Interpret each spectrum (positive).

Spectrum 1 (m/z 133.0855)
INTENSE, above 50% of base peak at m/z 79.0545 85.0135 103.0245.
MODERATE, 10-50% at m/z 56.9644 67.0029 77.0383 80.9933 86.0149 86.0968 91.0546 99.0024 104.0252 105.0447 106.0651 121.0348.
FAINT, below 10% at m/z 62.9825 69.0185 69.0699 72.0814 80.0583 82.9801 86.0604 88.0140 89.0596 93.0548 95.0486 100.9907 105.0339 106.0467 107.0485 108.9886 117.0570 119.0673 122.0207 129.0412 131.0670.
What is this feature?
Mass differences fit 3 H2O to 79.0545. By mass alone: 93.0548 C3H9O3+, 89.0596 C4H9O2+. Retention time: 11.0 min.

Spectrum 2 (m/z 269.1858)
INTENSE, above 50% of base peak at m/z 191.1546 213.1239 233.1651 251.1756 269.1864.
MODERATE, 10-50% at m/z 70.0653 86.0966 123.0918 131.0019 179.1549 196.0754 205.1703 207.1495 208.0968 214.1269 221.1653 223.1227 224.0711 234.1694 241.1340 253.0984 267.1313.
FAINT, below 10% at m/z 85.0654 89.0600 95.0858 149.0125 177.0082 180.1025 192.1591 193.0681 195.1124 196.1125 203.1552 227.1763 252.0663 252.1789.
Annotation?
Mass differences fit H2O to 251.1756, 2 H2O to 233.1651, C4H8 to 213.1239, CH2O2 + H2O to 205.1703. Peaks explained: 233.1651 C14H21N2O+, 213.1239 C10H17N2O3+, 191.1546 C12H19N2+. C14H25N2O3+; most likely C14H24N2O3 as [M+H]+. No structure assigned. Confidence 0.76. Retention time: 11.1 min.

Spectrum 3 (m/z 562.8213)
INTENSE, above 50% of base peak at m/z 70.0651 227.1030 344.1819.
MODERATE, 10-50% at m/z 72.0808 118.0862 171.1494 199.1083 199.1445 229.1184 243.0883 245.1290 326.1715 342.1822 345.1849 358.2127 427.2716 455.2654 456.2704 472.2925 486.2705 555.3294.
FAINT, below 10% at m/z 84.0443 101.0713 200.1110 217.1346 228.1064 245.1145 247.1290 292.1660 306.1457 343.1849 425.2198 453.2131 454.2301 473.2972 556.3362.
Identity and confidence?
By mass alone: 118.0862 C5H12NO2+, 84.0443 C4H6NO+, 72.0808 C4H10N+, 70.0651 C4H8N+. Often a marker: 70.0651 (proline immonium); isomers are possible. Retention time: 10.5 min.

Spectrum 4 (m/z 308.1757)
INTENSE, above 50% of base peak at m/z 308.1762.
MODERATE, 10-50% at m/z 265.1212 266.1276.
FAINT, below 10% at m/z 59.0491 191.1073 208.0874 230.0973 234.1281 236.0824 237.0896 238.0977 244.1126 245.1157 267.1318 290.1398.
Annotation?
Fragment formulas: 244.1126 C18H14N+, 59.0491 C3H7O+. C19H22N3O+; most likely C19H21N3O as [M+H]+. No structure assigned. Confidence 0.85. Retention time: 10.8 min.

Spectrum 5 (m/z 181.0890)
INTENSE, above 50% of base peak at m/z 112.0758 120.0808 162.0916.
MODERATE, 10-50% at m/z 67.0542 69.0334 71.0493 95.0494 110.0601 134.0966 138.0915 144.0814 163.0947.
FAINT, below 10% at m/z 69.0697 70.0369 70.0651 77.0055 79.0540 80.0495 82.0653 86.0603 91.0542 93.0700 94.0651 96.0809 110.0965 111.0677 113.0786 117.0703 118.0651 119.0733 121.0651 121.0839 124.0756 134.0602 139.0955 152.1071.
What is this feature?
No annotation. Retention time: 11.1 min.

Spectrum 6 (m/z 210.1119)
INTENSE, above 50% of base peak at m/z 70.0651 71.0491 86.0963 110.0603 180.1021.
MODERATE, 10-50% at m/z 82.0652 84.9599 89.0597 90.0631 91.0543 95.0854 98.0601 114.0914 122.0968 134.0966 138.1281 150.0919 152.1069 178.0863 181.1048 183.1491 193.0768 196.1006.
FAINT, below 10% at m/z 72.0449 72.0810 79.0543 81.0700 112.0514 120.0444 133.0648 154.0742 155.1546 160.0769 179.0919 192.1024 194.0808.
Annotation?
Mass differences fit CH2O to 180.1021, CH4O to 178.0863, C2H4O2 to 150.0919. C11H16NO3+; most likely C11H15NO3 as [M+H]+. No structure assigned. Confidence 0.90. Retention time: 11.0 min.

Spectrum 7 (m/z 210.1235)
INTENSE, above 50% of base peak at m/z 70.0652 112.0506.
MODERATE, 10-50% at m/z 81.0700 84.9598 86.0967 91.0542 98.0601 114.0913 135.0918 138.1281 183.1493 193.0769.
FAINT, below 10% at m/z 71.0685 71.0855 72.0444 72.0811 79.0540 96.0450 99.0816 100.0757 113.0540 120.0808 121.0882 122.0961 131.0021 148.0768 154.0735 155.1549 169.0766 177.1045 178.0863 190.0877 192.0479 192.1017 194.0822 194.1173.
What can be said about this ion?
Mass differences fit C2H5NO2 to 135.0918. Fragments: 112.0506 C4H6N3O+, 70.0652 C4H8N+. C10H16N3O2+; most likely C10H15N3O2 as [M+H]+. No structure assigned. Confidence 0.78. Retention time: 10.8 min.

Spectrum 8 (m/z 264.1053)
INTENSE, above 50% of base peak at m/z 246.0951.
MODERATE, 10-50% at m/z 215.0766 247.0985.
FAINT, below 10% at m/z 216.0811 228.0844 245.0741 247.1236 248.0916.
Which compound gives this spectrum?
Mass differences fit H2O to 246.0951. Candidate ion formulas, none certain: C14H18NO2S+ 0.52; C8H19NNaO7+ 0.47. If right, neutral C14H17NO2S, [M+H]+. Assuming C14H18NO2S+: peaks explained: 246.0951 C14H16NOS+, 228.0844 C14H14NS+. Retention time: 11.1 min.

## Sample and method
Instrument: maXis
Study design: Paired omics dataset of Pseudomonas, Streptomyces and Nocardia strains grown in different media, with medium controls and blanks. Metabolites were profiled by LC-MS for molecular networking.
Preparation in this study: Cultures grown in DMBgly, KsB, MM9 or R4 media; extracts analysed by LC-MS/MS on a maXis qTOF.
Medium: R4
Run type: medium control
Title: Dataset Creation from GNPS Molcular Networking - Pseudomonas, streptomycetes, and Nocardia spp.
